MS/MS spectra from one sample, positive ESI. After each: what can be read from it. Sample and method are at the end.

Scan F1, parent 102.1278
- 58.0648 (100) [C3H8N+ (loss of C3H8)],
- 74.0964 (61) [C4H12N+ (loss of C2H4)],
- 46.0653 (56) [C2H8N+ (loss of C4H8)],
- 102.1271 (55) [precursor],
- 72.0811 (14) [C4H10N+ (loss of C2H6)],
- 44.0495 (13) [C2H6N+ (loss of C4H10)],
- 41.0386 (9) [C3H5+ (loss of C3H11N)],
- 72.9366 (5),
- 59.0718 (4),
- 45.0331 (3),
- 57.9359 (2),
- 73.0880 (2),
- 43.0539 (1),
- 84.9342 (1)
-> [M+H]+ of C6H15N, probably Triethylamine, CCN(CC)CC. Class: Organonitrogen compounds.
Possible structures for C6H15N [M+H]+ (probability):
  Triethylamine, CCN(CC)CC 80%
  something else 20%

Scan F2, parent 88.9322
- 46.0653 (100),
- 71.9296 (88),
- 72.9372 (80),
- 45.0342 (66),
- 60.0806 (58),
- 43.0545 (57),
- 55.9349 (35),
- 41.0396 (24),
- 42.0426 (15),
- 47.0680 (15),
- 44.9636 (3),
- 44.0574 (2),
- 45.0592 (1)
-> Likely iron adduct ion: FeHO2+.

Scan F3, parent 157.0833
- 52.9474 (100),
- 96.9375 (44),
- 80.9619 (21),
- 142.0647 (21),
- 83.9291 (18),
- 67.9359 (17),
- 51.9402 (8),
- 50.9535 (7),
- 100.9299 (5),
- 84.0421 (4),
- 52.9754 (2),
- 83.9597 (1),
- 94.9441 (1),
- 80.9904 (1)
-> Reads as inorganic or metal-containing ion.

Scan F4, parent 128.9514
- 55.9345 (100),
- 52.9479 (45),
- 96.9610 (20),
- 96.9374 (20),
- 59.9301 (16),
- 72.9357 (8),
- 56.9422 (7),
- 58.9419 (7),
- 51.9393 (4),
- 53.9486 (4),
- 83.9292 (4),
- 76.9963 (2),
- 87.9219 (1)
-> Reads as inorganic or metal-containing ion.

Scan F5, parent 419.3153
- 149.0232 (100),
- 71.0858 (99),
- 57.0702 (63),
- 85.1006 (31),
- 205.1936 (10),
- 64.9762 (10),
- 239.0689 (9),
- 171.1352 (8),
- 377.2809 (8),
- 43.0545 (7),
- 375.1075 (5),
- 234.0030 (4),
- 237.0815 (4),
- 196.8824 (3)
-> Tentative formulas, best first: C26H43O4+ (score 0.87, explains 55%). If right, neutral C26H42O4, [M+H]+. Under C26H43O4+: fragment formulas: 149.0232 C8H5O3+, 85.1006 C6H13+, 71.0858 C5H11+, 57.0702 C4H9+, 43.0545 C3H7+. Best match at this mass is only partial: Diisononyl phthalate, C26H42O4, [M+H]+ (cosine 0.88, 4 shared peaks).

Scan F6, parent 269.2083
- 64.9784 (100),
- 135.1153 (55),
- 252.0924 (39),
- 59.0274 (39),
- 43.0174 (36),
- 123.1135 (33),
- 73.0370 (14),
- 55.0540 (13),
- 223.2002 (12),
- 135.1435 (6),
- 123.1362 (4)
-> Fragments with one fitting formula: 55.0540 C4H7+, 43.0174 C2H3O+. Formula: undetermined. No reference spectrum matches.

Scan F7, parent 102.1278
- 58.0653 (100) [C3H8N+ (loss of C3H8)],
- 74.0966 (68) [C4H12N+ (loss of C2H4)],
- 102.1273 (52) [precursor],
- 46.0653 (36) [C2H8N+ (loss of C4H8)],
- 72.0811 (26) [C4H10N+ (loss of C2H6)],
- 44.0499 (17) [C2H6N+ (loss of C4H10)],
- 87.0659 (5),
- 45.0520 (3),
- 57.0699 (2),
- 57.9342 (2),
- 41.0386 (2),
- 60.0793 (1)
-> [M+H]+ of C6H15N, probably Triethylamine, CCN(CC)CC. Class: Organonitrogen compounds.
Possible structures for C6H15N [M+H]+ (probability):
  Triethylamine, CCN(CC)CC 80%
  something else 20%

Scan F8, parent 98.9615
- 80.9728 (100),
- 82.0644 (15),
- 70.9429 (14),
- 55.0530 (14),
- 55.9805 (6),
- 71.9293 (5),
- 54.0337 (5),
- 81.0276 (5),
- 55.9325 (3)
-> Reads as inorganic or metal-containing ion.

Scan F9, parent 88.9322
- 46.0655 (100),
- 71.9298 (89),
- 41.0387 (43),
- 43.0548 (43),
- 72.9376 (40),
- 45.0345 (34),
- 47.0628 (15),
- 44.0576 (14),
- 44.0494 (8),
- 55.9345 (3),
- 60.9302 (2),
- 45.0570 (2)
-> Likely iron adduct ion: FeHO2+.

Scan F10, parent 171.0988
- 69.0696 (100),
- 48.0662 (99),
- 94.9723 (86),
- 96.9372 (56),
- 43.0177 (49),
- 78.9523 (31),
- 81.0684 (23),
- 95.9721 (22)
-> Formula: undetermined. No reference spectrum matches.

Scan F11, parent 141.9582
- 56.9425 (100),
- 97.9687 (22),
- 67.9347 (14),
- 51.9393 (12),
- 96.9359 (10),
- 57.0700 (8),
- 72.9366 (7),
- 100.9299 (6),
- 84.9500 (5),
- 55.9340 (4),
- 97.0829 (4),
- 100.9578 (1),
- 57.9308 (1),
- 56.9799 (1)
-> Reads as inorganic or metal-containing ion.

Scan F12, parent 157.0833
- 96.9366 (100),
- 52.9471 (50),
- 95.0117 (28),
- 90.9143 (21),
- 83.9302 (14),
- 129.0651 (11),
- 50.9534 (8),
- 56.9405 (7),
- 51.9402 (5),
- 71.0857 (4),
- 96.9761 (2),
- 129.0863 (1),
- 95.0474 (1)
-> Reads as inorganic or metal-containing ion.

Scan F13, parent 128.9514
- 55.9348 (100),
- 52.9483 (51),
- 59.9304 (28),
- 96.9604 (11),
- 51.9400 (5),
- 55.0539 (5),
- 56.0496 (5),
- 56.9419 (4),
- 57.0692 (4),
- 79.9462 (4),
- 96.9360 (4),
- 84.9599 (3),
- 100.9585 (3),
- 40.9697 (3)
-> Reads as inorganic or metal-containing ion.

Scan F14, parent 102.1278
- 58.0656 (100) [C3H8N+ (loss of C3H8)],
- 102.1273 (55) [precursor],
- 74.0966 (43) [C4H12N+ (loss of C2H4)],
- 46.0658 (42) [C2H8N+ (loss of C4H8)],
- 72.0804 (20) [C4H10N+ (loss of C2H6)],
- 44.0497 (12) [C2H6N+ (loss of C4H10)],
- 57.0697 (6) [C4H9+ (loss of C2H7N)],
- 73.0885 (4),
- 43.0538 (2),
- 87.0663 (2),
- 72.9365 (2),
- 41.0386 (2),
- 83.9273 (2)
-> [M+H]+ of C6H15N, probably Triethylamine, CCN(CC)CC. Class: Organonitrogen compounds.
Possible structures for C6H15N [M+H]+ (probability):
  Triethylamine, CCN(CC)CC 80%
  something else 20%

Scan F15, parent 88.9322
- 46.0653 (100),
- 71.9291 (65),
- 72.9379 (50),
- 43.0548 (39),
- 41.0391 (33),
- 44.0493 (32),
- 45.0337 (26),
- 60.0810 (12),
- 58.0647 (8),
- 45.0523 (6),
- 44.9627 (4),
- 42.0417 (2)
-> Likely iron adduct ion: FeHO2+.

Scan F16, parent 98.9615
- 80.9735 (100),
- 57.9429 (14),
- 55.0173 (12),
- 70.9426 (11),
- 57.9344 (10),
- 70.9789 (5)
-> Reads as inorganic or metal-containing ion.

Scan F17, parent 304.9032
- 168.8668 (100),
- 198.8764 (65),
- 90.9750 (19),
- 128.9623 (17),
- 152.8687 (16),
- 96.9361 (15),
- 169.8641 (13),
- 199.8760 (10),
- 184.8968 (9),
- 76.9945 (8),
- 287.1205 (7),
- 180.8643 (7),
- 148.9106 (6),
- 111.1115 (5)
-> Reads as inorganic or metal-containing ion.

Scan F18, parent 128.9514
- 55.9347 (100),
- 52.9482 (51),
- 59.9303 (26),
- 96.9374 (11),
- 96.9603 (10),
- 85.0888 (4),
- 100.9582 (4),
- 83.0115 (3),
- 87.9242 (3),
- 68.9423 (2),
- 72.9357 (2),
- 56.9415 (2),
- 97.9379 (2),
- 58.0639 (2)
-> Reads as inorganic or metal-containing ion.

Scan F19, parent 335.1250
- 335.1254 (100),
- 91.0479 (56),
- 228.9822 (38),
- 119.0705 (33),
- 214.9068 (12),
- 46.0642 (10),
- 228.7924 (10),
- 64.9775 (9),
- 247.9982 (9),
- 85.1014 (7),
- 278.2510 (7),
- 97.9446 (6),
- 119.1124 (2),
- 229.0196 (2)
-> Fragments with one fitting formula: 119.0705 C5H11O3+, 85.1014 C6H13+. Formula: undetermined. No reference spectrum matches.

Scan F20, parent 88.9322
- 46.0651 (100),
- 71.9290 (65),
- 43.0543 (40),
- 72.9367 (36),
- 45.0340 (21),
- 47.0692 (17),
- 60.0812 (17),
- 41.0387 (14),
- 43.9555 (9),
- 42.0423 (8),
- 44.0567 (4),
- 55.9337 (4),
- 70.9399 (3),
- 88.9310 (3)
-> Likely iron adduct ion: FeHO2+.

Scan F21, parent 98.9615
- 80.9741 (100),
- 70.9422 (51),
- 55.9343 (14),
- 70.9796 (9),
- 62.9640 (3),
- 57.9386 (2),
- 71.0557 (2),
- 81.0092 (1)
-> Reads as inorganic or metal-containing ion.

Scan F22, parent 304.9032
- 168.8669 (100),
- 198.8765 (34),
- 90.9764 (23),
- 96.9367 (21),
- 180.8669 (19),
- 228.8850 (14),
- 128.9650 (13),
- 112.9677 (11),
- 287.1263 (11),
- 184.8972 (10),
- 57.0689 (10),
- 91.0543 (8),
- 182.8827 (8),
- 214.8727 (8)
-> Reads as inorganic or metal-containing ion.

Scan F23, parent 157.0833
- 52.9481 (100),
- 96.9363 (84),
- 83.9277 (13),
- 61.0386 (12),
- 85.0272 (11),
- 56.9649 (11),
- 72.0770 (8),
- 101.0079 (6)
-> Reads as inorganic or metal-containing ion.

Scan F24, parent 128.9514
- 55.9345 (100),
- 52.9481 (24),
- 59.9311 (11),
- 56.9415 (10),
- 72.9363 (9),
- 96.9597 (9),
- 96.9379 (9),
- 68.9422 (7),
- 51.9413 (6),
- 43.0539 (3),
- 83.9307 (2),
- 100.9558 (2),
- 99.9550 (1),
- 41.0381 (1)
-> Reads as inorganic or metal-containing ion.

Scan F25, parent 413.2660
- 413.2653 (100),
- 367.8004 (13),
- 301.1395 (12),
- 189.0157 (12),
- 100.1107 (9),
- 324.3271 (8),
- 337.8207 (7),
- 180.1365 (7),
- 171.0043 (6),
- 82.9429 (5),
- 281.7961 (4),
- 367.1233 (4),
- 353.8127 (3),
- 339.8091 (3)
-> The ion is C24H38NaO4+.

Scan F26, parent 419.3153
- 71.0858 (100) [C5H11+],
- 149.0211 (44),
- 57.0695 (32) [C4H9+],
- 85.1019 (24) [C6H13+],
- 90.9766 (10),
- 127.1465 (8),
- 419.3188 (7) [precursor],
- 401.2422 (6),
- 241.1094 (6),
- 43.0540 (6) [C3H7+],
- 317.1672 (6),
- 100.1108 (5),
- 298.7941 (3),
- 167.0298 (3)
-> Tentative composition C26H43O4+. The call may need more than this one scan.

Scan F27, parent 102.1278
- 58.0652 (100) [C3H8N+ (loss of C3H8)],
- 102.1272 (47) [precursor],
- 46.0649 (39) [C2H8N+ (loss of C4H8)],
- 74.0968 (34) [C4H12N+ (loss of C2H4)],
- 72.0804 (20) [C4H10N+ (loss of C2H6)],
- 44.0502 (13) [C2H6N+ (loss of C4H10)],
- 41.0385 (13) [C3H5+ (loss of C3H11N)],
- 57.0701 (7) [C4H9+ (loss of C2H7N)],
- 73.9377 (3),
- 43.0172 (2),
- 72.9371 (1)
-> [M+H]+ of C6H15N, probably Triethylamine, CCN(CC)CC. Class: Organonitrogen compounds.
Possible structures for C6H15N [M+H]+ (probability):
  Triethylamine, CCN(CC)CC 80%
  something else 20%

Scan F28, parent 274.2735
- 274.2730 (100) [precursor],
- 70.0652 (20) [C4H8N+],
- 44.0495 (17) [C2H6N+],
- 168.8659 (16),
- 88.0752 (10) [C4H10NO+ (loss of C12H26O)],
- 170.9144 (8),
- 71.0836 (7),
- 43.0536 (7) [C3H7+],
- 230.2473 (6) [C14H32NO+ (loss of C2H4O)],
- 240.9994 (5),
- 256.2556 (4),
- 106.0843 (4),
- 51.9403 (4),
- 219.1333 (2)
-> [M+H]+ of C16H35NO2; a weak lead is Lauryldiethanolamine, CCCCCCCCCCCCN(CCO)CCO or something close to it.
Possible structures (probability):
  Lauryldiethanolamine, CCCCCCCCCCCCN(CCO)CCO as [M+H]+ 33%
  Palmitic acid, CCCCCCCCCCCCCCCC(=O)O as [M+NH4]+ 10%
  Ethyl myristate, CCCCCCCCCCCCCC(=O)OCC as [M+NH4]+ 4%
  something else 53%

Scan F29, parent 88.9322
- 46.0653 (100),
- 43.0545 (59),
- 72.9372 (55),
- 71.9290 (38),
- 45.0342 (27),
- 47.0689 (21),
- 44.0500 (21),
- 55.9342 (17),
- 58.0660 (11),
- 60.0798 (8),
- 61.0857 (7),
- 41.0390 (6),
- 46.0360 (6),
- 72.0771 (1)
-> Likely iron adduct ion: FeHO2+.

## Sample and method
Source: Homo sapiens
MS platform: 6545 Q-TOF LC/MS
Title: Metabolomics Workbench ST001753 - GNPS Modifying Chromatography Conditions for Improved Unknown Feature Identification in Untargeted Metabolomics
